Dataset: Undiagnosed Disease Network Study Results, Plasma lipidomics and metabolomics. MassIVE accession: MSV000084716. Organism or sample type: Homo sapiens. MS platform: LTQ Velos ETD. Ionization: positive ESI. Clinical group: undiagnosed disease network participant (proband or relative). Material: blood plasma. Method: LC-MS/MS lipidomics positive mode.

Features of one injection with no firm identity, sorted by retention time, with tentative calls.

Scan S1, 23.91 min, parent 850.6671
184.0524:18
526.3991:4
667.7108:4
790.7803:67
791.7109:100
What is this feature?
Ion formula probably C50H93NO7P+. A better scan would help confirm this. Some main peaks are unassigned, so the spectrum may be mixed.

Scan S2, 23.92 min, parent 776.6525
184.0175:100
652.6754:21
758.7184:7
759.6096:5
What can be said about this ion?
Ion formula probably C44H91NO7P+. A better scan would help confirm this.

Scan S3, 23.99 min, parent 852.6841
184.0757:100 "C12H10NO+"
792.7189:12
793.7380:7
Annotation?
Probably PC O-42:4, C50H94NO7P, as [M+H]+. Confidence 0.82.

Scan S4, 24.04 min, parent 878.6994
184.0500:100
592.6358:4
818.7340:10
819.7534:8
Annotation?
Ion formula probably C52H97NO7P+. A better scan would help confirm this. Confidence 0.77.

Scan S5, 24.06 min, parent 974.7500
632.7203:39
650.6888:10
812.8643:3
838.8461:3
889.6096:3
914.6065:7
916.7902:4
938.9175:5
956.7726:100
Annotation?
Ion formula probably C54H104NO13+. A better scan would help confirm this. Some main peaks are unassigned, so the spectrum may be mixed.

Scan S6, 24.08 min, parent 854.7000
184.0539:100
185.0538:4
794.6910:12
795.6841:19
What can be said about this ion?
Ion formula probably C50H97NO7P+. A better scan would help confirm this.

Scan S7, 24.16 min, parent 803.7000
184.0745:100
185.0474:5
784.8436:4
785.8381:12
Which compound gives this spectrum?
Composition C46H96N2O6P+; not identified further.

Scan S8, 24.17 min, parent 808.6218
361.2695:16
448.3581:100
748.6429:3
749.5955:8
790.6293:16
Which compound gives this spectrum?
Composition C47H87NO7P+; not identified further. A better scan would help confirm this.

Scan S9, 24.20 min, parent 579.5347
95.0854:57 "C7H11+"
97.1010:22 "C7H13+"
109.1012:43 "C8H13+"
111.1168:12 "C8H15+"
123.1170:26 "C9H15+"
137.1328:12 "C10H17+"
151.1484:5 "C11H19+"
239.2375:17 "C16H31O+"
267.2687:9 "C18H35O+"
579.5353:100 "C37H71O4+ precursor"
Best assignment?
Ion formula probably C37H71O4+.

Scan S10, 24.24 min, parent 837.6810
146.9820:10 "C2H5NaO4P+"
654.6170:100
778.6089:42 "C44H86NNaO6P+ (C3H9N lost)"
837.6836:3 "C47H95N2NaO6P+ precursor"
Identity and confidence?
Probably SM 42:1;O2, C47H95N2O6P, as [M+Na]+. Confidence 0.83.

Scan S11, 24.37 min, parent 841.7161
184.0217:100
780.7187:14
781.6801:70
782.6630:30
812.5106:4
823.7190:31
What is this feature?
Ion formula probably C49H98N2O6P+. A better scan would help confirm this.

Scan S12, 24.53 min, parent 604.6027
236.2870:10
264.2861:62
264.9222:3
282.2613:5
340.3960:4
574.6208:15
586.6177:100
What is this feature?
Likely inorganic or metal-containing ion. Confidence 0.80.

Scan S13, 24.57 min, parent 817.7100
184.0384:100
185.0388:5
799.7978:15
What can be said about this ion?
Ion formula probably C47H96N2O6P+. The selected precursor is its M+2 isotope peak.

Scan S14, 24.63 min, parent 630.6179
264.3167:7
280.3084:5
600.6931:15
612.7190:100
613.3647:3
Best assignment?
Composition C42H80NO2+; not identified further. A better scan would help confirm this. Some main peaks are unassigned, so the spectrum may be mixed.

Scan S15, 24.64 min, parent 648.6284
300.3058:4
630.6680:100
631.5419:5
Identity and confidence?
Likely inorganic or metal-containing ion. Confidence 0.80.
